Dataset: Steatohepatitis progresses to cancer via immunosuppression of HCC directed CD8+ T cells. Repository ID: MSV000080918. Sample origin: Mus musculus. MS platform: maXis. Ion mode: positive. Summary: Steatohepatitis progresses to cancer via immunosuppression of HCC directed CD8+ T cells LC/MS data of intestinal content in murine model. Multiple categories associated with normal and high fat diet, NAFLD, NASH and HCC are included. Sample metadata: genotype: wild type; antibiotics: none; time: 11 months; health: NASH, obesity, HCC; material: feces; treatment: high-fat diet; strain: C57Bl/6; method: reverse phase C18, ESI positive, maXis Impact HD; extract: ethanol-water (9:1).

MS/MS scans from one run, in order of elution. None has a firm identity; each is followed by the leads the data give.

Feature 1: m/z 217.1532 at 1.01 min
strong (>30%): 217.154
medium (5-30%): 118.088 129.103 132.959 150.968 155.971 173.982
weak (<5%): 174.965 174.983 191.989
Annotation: Ion formula C10H21N2O3+; adduct and structure open. A better scan would help confirm this.

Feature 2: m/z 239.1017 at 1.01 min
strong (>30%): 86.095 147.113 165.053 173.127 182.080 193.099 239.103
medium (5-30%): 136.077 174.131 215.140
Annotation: [M+H]+ of C11H14N2O4; a weak lead is Gly-Tyr, NCC(=O)NC(Cc1ccc(O)cc1)C(=O)O or something close to it.

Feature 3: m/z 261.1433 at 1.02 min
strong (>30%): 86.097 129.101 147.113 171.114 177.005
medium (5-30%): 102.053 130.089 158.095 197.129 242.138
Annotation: Tentative composition C11H21N2O5+. A better scan would help confirm this.

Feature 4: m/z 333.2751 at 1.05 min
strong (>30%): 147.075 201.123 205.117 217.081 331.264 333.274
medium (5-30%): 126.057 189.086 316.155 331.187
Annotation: No formula scored well. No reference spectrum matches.

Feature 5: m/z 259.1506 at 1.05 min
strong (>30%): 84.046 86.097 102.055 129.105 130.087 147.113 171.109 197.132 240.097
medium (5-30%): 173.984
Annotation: Tentative composition C9H19N6O3+. Some main peaks are unassigned, so the spectrum may be mixed.

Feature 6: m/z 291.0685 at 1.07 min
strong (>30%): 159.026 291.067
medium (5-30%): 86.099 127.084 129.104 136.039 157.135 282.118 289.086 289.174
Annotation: Ion C10H12N4NaO5+, likely [M+Na]+ of C10H12N4O5; structure open. This ion alone may not settle the call. Estimated probability 0.84.
Fragment ions: 136.039 C7H6NO2+; 159.026 C4H8NaO5+; 291.067 C10H12N4NaO5+ precursor

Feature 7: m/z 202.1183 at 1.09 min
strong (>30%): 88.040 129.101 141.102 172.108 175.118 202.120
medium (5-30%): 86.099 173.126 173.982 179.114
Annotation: Neutral losses: CH2O to 172.108. No formula scored well. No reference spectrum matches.

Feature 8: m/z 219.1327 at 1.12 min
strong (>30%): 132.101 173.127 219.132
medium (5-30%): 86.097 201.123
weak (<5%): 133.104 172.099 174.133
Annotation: [M+H]+ of C9H18N2O4; a weak lead is Serylleucine, CC(C)CC(NC(=O)C(N)CO)C(=O)O or something close to it. Class: Carboxylic acids and derivatives. Estimated probability 0.69.
Fragment ions: 86.097 C5H12N+; 132.101 C6H14NO2+ (C3H5NO2 lost); 173.127 C8H17N2O2+ (CH2O2 lost); 201.123 C9H17N2O3+ (H2O lost); 219.132 C9H19N2O4+ precursor
Structure candidates for C9H18N2O4 [M+H]+, most likely first: Serylleucine, CC(C)CC(NC(=O)C(N)CO)C(=O)O (69%); Ser-Ile, CCC(C)C(NC(=O)C(N)CO)C(=O)O (5%); other (26%)

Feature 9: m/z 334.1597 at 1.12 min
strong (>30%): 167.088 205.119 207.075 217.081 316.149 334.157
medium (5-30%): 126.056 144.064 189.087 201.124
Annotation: Neutral losses: H2O to 316.149, C5H7NO3 to 205.119. No formula scored well. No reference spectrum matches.

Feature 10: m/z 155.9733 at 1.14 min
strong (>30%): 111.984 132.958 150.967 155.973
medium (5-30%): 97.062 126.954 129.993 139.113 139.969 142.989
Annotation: Reads as inorganic or metal-containing ion. Estimated probability 0.80.

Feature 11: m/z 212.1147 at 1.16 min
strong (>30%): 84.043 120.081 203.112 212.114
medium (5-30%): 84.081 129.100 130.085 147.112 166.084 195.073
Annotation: Low-mass fragments fit 147.112 C6H15N2O2+, 120.081 C8H10N+, 84.081 C5H10N+. Possible markers: 120.081 (phenylalanine immonium), 84.081 (lysine or pipecolate immonium). No formula scored well. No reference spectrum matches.

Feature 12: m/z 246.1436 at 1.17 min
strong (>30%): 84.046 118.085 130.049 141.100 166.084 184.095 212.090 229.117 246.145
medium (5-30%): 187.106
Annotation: [M+H]+ of C10H19N3O4; a weak lead is Asparaginyl-Isoleucine, CCC(C)C(NC(=O)C(N)CC(N)=O)C(=O)O or something close to it. Class: Carboxylic acids and derivatives. A better scan would help confirm this. Estimated probability 0.69.
Fragment ions: 118.085 C5H12NO2+; 130.049 C5H8NO3+; 184.095 C9H14NO3+ (CH6N2O lost); 187.106 C8H15N2O3+ (C2H5NO lost); 229.117 C10H17N2O4+ (NH3 lost); 246.145 C10H20N3O4+ precursor
Structure candidates for C10H19N3O4 [M+H]+, most likely first: Asparaginyl-Isoleucine, CCC(C)C(NC(=O)C(N)CC(N)=O)C(=O)O (39%); Asn-Leu, CC(C)CC(NC(=O)C(N)CC(N)=O)C(=O)O (3%); other (58%)

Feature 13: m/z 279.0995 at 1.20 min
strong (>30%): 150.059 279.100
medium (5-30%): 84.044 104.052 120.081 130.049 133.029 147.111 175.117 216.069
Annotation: Ion formula C10H19N2O5S+; adduct and structure open. Class: Carboxylic acids and derivatives. Estimated probability 0.99.
Fragment ions: 84.044 C4H6NO+; 104.052 C4H10NS+; 120.081 C8H10N+; 130.049 C5H8NO3+; 133.029 C8H5O2+; 216.069 C9H14NO3S+ (CH5NO2 lost); 279.100 C10H19N2O5S+ precursor

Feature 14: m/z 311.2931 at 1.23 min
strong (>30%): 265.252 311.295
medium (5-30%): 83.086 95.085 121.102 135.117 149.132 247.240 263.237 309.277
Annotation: Ion C20H39O2+, likely [M+H]+ of C20H38O2; structure open. Class: Fatty Acyls. Estimated probability 0.81.
Fragment ions: 83.086 C6H11+; 95.085 C7H11+; 121.102 C9H13+; 135.117 C10H15+; 149.132 C11H17+; 247.240 C18H31+ (C2H8O2 lost); 263.237 C18H31O+ (C2H8O lost); 265.252 C18H33O+ (C2H6O lost); 311.295 C20H39O2+ precursor

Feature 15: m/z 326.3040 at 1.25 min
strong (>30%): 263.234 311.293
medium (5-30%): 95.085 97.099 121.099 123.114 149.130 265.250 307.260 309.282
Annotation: Ion formula C20H40NO2+; adduct and structure open.

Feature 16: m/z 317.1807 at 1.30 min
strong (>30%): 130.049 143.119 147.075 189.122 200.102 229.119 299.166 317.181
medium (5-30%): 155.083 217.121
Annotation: Ion C13H25N4O5+, likely [M+H]+ of C13H24N4O5; structure open. A better scan would help confirm this. Estimated probability 0.72.
Fragment ions: 130.049 C5H8NO3+; 147.075 C5H11N2O3+; 189.122 C8H17N2O3+; 200.102 C8H14N3O3+; 217.121 C12H15N3O+•; 229.119 C10H17N2O4+ (C3H8N2O lost); 317.181 C13H25N4O5+ precursor

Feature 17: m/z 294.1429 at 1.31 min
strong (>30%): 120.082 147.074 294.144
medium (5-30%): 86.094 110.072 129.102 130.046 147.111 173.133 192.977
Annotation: Ion formula C14H20N3O4+; adduct and structure open. A better scan would help confirm this.

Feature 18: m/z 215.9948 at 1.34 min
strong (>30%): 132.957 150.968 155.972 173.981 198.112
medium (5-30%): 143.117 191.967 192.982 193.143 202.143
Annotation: Reads as inorganic or metal-containing ion. A better scan would help confirm this. Estimated probability 0.78.

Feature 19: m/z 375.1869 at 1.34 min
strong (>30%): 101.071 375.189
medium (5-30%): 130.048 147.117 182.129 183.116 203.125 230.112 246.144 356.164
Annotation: Tentative composition C15H27N4O7+. A better scan would help confirm this. Estimated probability 0.78.
Fragment ions: 101.071 C4H9N2O+; 147.117 C11H15+; 182.129 C9H16N3O+; 230.112 C9H16N3O4+; 246.144 C10H20N3O4+; 375.189 C15H27N4O7+ precursor

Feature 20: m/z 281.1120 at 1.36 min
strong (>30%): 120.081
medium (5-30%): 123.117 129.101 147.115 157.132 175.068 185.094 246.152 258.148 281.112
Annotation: Tentative composition C13H17N2O5+. Class: Carboxylic acids and derivatives. Estimated probability 0.58.
Fragment ions: 120.081 C8H10N+; 123.117 C9H15+; 281.112 C13H17N2O5+ precursor
Structure candidates for C13H16N2O5 [M+H]+, most likely first: H-phe-asp-oh, NC(Cc1ccccc1)C(=O)NC(CC(=O)O)C(=O)O (43%); Asp-Phe, NC(CC(=O)O)C(=O)NC(Cc1ccccc1)C(=O)O (3%); other (54%)

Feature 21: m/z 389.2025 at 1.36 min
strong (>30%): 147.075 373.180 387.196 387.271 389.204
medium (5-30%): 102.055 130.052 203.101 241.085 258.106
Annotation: Ion C16H29N4O7+, likely [M+H]+ of C16H28N4O7; structure open. A better scan would help confirm this. Estimated probability 0.71.
Fragment ions: 102.055 C4H8NO2+; 130.052 C8H6N2+•; 147.075 C5H11N2O3+; 203.101 C8H15N2O4+; 258.106 C10H16N3O5+; 389.204 C16H29N4O7+ precursor
Structure candidates for C16H28N4O7 [M+H]+, most likely first: Leu-Glu-Gln, CC(C)CC(N)C(=O)NC(CCC(=O)O)C(=O)NC(CCC(N)=O)C(=O)O (14%); Ile-Glu-Gln, CCC(C)C(N)C(=O)NC(CCC(=O)O)C(=O)NC(CCC(N)=O)C(=O)O (8%); other (78%)

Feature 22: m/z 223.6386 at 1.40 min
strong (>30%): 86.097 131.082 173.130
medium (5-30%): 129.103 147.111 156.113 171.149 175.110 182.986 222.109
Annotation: No formula scored well. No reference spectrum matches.

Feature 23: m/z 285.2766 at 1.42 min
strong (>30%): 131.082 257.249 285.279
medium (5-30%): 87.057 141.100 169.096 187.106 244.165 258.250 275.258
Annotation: No formula scored well. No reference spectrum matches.

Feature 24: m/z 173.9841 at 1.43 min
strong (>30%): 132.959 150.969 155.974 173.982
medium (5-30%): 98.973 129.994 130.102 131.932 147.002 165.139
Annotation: Neutral losses: H2O to 155.974, CO2 to 129.994. No formula scored well. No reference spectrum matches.

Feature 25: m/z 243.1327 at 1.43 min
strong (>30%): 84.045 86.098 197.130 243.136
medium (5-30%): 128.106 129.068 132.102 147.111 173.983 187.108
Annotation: Low-mass fragments fit 84.045 C4H6NO+. Possible markers: 84.045 (glutamate or glutamine fragment). No formula scored well. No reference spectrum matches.

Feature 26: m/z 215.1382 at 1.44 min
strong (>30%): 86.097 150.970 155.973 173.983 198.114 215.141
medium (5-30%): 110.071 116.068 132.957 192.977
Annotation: Neutral losses: C5H7NO3 to 86.097. Low-mass fragments fit 86.097 C5H12N+. Possible markers: 86.097 (leucine or isoleucine immonium). No formula scored well. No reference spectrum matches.

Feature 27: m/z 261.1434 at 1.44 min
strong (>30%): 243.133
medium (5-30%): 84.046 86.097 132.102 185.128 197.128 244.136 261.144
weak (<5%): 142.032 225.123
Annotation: [M+H]+ of C11H20N2O5; a weak lead is Glu-Leu, CC(C)CC(NC(=O)C(N)CCC(=O)O)C(=O)O or something close to it. Class: Carboxylic acids and derivatives. Estimated probability 0.50.
Fragment ions: 86.097 C5H12N+; 132.102 C6H14NO2+; 185.128 C9H17N2O2+ (C2H4O3 lost); 197.128 C10H17N2O2+ (CH2O2 + H2O lost); 225.123 C11H17N2O3+ (2 H2O lost); 243.133 C11H19N2O4+ (H2O lost); 261.144 C11H21N2O5+ precursor
Structure candidates for C11H20N2O5 [M+H]+, most likely first: Glu-Leu, CC(C)CC(NC(=O)C(N)CCC(=O)O)C(=O)O (18%); glutamylisoleucine, CCC(C)C(NC(=O)C(N)CCC(=O)O)C(=O)O (14%); gamma-Glutamylleucine, CC(C)CC(NC(=O)CCC(N)C(=O)O)C(=O)O (5%); other (63%)

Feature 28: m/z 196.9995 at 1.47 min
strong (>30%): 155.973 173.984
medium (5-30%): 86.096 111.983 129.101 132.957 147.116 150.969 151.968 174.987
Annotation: Reads as inorganic or metal-containing ion. Estimated probability 0.80.

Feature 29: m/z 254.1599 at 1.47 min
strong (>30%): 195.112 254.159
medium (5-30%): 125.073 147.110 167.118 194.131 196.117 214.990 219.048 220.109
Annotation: Ion C11H20N5O2+, likely [M+H]+ of C11H19N5O2; structure open. Class: Carboxylic acids and derivatives. A better scan would help confirm this. Estimated probability 0.89.
Fragment ions: 167.118 C9H15N2O+ (C2H5N3O lost); 195.112 C10H15N2O2+ (CH5N3 lost); 254.159 C11H20N5O2+ precursor
Structure candidates for C11H19N5O2 [M+H]+, most likely first: Verpacamide A, NC(N)=NCCCC1NC(=O)C2CCCN2C1=O (41%); other (59%)

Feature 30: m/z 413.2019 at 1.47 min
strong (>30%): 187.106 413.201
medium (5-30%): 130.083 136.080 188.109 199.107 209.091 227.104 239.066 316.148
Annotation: Ion C18H29N4O7+, likely [M+H]+ of C18H28N4O7; structure open. A better scan would help confirm this. Estimated probability 0.91.
Fragment ions: 187.106 C8H15N2O3+; 199.107 C9H15N2O3+; 209.091 C10H13N2O3+; 227.104 C13H13N3O+•; 239.066 C10H11N2O5+; 316.148 C13H22N3O6+ (C5H7NO lost); 413.201 C18H29N4O7+ precursor
Structure candidates for C18H28N4O7 [M+H]+, most likely first: CC(NC(=O)C1CCCN1C(=O)C(CCC(=O)O)NC(=O)C1CCCN1)C(=O)O (in silico) (15%); other (85%)

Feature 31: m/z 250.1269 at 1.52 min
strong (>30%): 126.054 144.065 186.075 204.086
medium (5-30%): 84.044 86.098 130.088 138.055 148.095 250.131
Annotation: [M+H]+ of C10H19NO6; best candidate, uncertain: CCOC1OC(CO)C(O)C(O)C1NC(C)=O. Class: Organooxygen compounds. Estimated probability 0.58.
Fragment ions: 84.044 C4H6NO+; 126.054 C6H8NO2+; 138.055 C7H8NO2+; 144.065 C6H10NO3+; 186.075 C8H12NO4+ (C2H8O2 lost); 204.086 C8H14NO5+ (C2H6O lost); 250.131 C10H20NO6+ precursor
Structure candidates for C10H19NO6 [M+H]+, most likely first: CCOC1OC(CO)C(O)C(O)C1NC(C)=O (58%); other (42%)

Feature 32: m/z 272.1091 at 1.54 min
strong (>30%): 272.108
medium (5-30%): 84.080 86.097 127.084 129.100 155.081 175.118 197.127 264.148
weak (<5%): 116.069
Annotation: Tentative composition C10H19NNaO6+. This ion alone may not settle the call.

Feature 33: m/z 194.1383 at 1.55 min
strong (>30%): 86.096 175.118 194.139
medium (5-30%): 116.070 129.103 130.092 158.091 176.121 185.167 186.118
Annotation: Low-mass fragments fit 129.103 C6H13N2O+, 86.096 C5H12N+. Possible markers: 86.096 (leucine or isoleucine immonium). No formula scored well. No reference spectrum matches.

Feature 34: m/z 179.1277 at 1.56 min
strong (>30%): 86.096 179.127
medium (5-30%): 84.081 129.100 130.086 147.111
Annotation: Low-mass fragments fit 86.096 C5H12N+, 84.081 C5H10N+. Possible markers: 86.096 (leucine or isoleucine immonium), 84.081 (lysine or pipecolate immonium). No formula scored well. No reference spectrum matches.
